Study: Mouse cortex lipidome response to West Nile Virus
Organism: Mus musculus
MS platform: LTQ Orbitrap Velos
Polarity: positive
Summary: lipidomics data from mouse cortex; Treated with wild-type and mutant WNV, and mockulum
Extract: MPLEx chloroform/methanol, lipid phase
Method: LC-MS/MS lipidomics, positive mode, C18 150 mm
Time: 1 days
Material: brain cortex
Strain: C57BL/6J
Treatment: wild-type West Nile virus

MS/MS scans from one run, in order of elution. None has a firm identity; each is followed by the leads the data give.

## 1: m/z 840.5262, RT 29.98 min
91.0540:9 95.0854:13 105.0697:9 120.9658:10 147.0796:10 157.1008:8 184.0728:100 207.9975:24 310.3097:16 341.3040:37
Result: Small ions: 157.1008 C12H13+, 105.0697 C8H9+, 95.0854 C7H11+, 91.0540 C7H7+. No formula scored well. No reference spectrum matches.

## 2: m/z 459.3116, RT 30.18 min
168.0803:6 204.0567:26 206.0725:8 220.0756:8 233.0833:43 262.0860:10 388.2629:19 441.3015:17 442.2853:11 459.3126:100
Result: Mass differences fit NH3 to 442.2853, H2O to 441.3015. Candidate ion formulas, none certain: C28H44ClN2O+ 0.25. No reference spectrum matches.

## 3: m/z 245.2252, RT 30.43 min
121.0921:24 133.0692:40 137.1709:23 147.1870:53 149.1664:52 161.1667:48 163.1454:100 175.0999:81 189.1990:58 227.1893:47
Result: Tentative composition C18H29+. Another ion of the same compound would help confirm this. Some main peaks are unassigned, so the spectrum may be mixed.

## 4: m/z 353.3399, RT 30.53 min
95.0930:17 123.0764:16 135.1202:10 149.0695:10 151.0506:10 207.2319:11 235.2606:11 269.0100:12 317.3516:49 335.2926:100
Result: Ion formula C23H45O2+; adduct and structure open. This scan alone may not settle the call.

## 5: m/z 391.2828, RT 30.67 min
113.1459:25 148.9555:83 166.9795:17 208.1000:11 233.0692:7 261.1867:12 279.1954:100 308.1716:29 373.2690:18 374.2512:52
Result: Tentative composition C24H39O4+.

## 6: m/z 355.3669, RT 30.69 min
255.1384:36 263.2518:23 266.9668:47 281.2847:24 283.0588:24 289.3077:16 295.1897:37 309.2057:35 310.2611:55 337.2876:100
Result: Reads as siloxane background ion. This scan alone may not settle the call.

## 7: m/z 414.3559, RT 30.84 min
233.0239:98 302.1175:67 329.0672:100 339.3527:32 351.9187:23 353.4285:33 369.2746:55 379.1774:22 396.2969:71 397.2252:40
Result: Tentative composition C24H48NO4+.

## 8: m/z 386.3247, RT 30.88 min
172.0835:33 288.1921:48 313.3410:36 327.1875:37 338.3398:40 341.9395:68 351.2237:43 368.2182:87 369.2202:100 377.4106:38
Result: Tentative composition C22H44NO4+. Some main peaks are unassigned, so the spectrum may be mixed.

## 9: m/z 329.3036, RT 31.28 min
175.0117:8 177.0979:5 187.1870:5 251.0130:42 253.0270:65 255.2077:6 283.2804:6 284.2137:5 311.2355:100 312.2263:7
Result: Tentative composition C20H41O3+. Some main peaks are unassigned, so the spectrum may be mixed.

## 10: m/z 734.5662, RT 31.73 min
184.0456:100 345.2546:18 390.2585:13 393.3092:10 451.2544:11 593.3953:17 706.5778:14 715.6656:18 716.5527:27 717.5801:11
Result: Tentative composition C40H81NO8P+.

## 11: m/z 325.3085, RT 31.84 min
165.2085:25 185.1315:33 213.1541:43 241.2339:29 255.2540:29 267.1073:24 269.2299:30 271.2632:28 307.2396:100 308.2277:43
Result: Ion formula C21H41O2+; adduct and structure open. This scan alone may not settle the call.

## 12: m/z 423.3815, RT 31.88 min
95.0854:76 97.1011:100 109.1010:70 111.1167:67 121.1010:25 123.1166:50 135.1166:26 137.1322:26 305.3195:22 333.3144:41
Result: Tentative composition C27H51O3+.
Fragment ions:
- m/z 95.0854 C7H11+
- m/z 97.1011 C7H13+
- m/z 109.1010 C8H13+
- m/z 111.1167 C8H15+
- m/z 121.1010 C9H13+
- m/z 123.1166 C9H15+
- m/z 135.1166 C10H15+
- m/z 137.1322 C10H17+
- m/z 305.3195 C22H41+
- m/z 333.3144 C23H41O+

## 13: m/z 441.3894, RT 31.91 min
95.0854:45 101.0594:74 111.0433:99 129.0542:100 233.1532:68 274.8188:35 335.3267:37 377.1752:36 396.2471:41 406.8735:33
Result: Tentative composition C27H53O4+. This scan alone may not settle the call.

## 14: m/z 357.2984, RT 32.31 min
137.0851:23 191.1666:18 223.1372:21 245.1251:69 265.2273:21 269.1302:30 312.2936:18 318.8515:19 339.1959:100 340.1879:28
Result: Tentative composition C21H41O4+. This scan alone may not settle the call. Some main peaks are unassigned, so the spectrum may be mixed.

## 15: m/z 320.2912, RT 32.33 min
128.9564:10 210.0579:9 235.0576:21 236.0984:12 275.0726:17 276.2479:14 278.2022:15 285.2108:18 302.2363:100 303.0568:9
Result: Tentative composition C19H39NNaO+. This scan alone may not settle the call. Some main peaks are unassigned, so the spectrum may be mixed.
